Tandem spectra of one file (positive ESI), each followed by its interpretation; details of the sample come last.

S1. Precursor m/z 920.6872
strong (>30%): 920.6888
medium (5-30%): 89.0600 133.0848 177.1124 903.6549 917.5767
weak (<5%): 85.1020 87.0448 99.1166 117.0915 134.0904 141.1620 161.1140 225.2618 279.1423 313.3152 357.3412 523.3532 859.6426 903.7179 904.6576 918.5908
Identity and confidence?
Tentative composition C46H98NO16+. This scan alone may not settle the call. tR 454 s.

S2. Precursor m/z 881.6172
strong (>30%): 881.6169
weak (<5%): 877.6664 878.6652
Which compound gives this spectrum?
The ion is C44H90NaO15+. Another ion of the same compound would help confirm this. tR 454 s.

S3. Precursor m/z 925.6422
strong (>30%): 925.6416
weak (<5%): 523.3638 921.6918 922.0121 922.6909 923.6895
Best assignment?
Tentative composition C46H94NaO16+. Another ion of the same compound would help confirm this. tR 454 s.

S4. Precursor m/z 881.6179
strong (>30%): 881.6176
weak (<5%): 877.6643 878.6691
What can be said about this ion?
Tentative composition C44H90NaO15+. Another ion of the same compound would help confirm this. tR 455 s.

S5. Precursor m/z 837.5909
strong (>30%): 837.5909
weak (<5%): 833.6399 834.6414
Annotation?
Tentative composition C42H86NaO14+. Another ion of the same compound would help confirm this. tR 455 s.

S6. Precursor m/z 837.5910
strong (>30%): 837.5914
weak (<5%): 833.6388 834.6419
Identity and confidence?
The ion is C42H86NaO14+. Another ion of the same compound would help confirm this. tR 456 s.

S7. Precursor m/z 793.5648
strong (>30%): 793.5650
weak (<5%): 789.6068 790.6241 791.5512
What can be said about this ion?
Tentative composition C40H82NaO13+. Another ion of the same compound would help confirm this. tR 456 s.

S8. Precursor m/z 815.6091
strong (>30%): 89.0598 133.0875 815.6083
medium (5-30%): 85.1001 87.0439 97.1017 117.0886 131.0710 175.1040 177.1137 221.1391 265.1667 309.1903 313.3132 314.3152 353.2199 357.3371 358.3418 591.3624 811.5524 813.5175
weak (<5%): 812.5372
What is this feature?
Tentative composition C42H87O14+. Another ion of the same compound would help confirm this. tR 456 s.

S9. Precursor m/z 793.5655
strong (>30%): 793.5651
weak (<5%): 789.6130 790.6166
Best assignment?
Tentative composition C40H82NaO13+. Another ion of the same compound would help confirm this. tR 457 s.

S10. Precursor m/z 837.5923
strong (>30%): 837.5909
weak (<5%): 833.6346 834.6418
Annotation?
Tentative composition C42H86NaO14+. Another ion of the same compound would help confirm this. tR 457 s.

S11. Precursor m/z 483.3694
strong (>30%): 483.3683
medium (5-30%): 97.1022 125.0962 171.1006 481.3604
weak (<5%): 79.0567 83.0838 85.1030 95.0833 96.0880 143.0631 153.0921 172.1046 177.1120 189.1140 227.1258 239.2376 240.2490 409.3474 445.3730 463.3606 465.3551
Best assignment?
Tentative composition C28H51O6+. This scan alone may not settle the call. tR 457 s.

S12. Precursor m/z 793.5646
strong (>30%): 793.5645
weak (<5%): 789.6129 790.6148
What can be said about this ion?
Tentative composition C40H82NaO13+. Another ion of the same compound would help confirm this. tR 458 s.

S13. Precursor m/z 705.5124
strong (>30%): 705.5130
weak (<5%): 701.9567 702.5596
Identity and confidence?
Tentative composition C36H74NaO11+. Another ion of the same compound would help confirm this. tR 459 s.

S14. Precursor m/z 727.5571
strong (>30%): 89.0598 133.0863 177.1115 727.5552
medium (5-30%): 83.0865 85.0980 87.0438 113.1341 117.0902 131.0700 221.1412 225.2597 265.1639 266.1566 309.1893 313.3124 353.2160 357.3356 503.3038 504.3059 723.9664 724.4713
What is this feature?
Likely formula C38H78O12 ([M+H]+, ion C38H79O12+). Class: Organooxygen compounds. (p = 0.79). tR 459 s.
Possible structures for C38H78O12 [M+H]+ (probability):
- CCCCCCCCCCCCCCCCOCCOCCOCCOCCOCCOCCOCCOCCOCCOCCOCCO 0.38
- other 0.62
Peak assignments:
- 727.5552: C38H79O12+ precursor
- 357.3356: C22H45O3+
- 353.2160: C16H33O8+
- 265.1639: C12H25O6+
- 177.1115: C8H17O4+
- 133.0863: C6H13O3+
- 131.0700: C6H11O3+
- 117.0902: C6H13O2+
- 89.0598: C4H9O2+
- 87.0438: C4H7O2+
- 83.0865: C6H11+

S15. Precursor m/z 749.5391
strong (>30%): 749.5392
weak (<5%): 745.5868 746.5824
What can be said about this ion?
Tentative composition C38H78NaO12+. Another ion of the same compound would help confirm this. tR 460 s.

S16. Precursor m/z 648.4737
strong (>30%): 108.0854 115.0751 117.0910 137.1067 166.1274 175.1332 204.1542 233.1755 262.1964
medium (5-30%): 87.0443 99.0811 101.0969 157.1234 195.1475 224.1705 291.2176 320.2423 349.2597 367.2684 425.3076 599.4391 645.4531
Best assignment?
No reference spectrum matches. No formula scored well. Small ions: 117.0910 C6H13O2+, 115.0751 C6H11O2+, 87.0443 C4H7O2+. tR 460 s.

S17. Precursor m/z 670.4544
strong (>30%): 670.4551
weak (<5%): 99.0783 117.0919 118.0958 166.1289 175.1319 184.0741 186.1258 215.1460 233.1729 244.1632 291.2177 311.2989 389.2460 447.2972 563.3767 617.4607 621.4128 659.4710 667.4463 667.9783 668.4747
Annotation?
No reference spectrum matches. No formula scored well. tR 460 s.

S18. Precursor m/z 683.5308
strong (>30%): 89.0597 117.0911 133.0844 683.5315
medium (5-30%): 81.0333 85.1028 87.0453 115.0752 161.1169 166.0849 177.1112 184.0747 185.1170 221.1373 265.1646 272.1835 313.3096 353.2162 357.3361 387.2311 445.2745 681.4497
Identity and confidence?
Tentative composition C36H75O11+. tR 461 s.

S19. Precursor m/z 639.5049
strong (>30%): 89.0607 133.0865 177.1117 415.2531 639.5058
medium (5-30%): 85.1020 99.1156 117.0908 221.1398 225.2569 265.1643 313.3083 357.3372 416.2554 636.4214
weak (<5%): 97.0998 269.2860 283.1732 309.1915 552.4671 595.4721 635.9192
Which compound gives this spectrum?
Tentative composition C34H71O10+. This scan alone may not settle the call. (p = 0.78). tR 461 s.
Possible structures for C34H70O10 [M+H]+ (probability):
- CCCCCCCCCCCCCCCCOCCOCCOCCOCCOCCOCCOCCOCCOCCO 0.15
- CC(C)(C)OCCCCCCCCCCCCCCOCCOCCOCCOCCOCCOCCOCCOCCO 0.04
- other 0.81
Peak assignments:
- 415.2531: C18H39O10+
- 357.3372: C22H45O3+
- 309.1915: C14H29O7+
- 265.1643: C12H25O6+
- 225.2569: C16H33+
- 117.0908: C6H13O2+
- 85.1020: C6H13+

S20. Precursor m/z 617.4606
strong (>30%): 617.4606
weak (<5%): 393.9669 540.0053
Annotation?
The ion is C32H66NaO9+. Another ion of the same compound would help confirm this. tR 462 s.

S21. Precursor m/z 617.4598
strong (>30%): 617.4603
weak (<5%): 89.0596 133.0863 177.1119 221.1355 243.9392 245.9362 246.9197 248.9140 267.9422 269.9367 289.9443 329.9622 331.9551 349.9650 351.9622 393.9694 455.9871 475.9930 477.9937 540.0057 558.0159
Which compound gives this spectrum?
The ion is C32H66NaO9+. Another ion of the same compound would help confirm this. tR 464 s.

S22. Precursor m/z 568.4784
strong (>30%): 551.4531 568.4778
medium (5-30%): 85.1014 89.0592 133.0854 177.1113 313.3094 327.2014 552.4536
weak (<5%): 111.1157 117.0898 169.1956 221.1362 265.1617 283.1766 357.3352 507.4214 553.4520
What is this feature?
[M+NH4]+ of C30H62O8; a weak lead is CCCCCCCCCCCCCCCCOCCOCCOCCOCCOCCOCCOCCO or something close to it. Class: Organooxygen compounds. (p = 0.65). tR 464 s.
Possible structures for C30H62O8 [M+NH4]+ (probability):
- CCCCCCCCCCCCCCCCOCCOCCOCCOCCOCCOCCOCCO 0.65
- other 0.35
Peak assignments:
- 568.4778: C30H66NO8+ precursor
- 551.4531: C30H63O8+ (NH3 lost)
- 327.2014: C14H31O8+
- 169.1956: C12H25+
- 85.1014: C6H13+
